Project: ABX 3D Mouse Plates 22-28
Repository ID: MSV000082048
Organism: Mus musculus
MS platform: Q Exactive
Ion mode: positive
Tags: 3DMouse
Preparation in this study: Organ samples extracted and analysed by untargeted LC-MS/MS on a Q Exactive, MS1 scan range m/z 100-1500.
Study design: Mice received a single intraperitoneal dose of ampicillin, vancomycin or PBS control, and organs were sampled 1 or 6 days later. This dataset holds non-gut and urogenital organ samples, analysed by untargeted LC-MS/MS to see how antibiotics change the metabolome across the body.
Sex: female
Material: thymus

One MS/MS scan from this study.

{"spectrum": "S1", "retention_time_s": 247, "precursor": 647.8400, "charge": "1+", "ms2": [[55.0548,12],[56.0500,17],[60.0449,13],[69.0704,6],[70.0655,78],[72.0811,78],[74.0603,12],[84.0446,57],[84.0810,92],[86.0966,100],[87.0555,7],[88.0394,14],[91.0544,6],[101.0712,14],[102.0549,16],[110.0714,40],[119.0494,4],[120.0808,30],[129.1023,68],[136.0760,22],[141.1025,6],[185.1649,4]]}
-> Small ions: 141.1025 C7H13N2O+, 136.0760 C8H10NO+, 129.1023 C6H13N2O+, 120.0808 C8H10N+, 110.0714 C5H8N3+, 102.0549 C4H8NO2+, 101.0712 C4H9N2O+, 91.0544 C7H7+, 88.0394 C3H6NO2+, 87.0555 C3H7N2O+, 86.0966 C5H12N+, 84.0810 C5H10N+, 84.0446 C4H6NO+, 74.0603 C3H8NO+, 72.0811 C4H10N+, 70.0655 C4H8N+, 69.0704 C5H9+, 60.0449 C2H6NO+, 56.0500 C3H6N+, 55.0548 C4H7+.
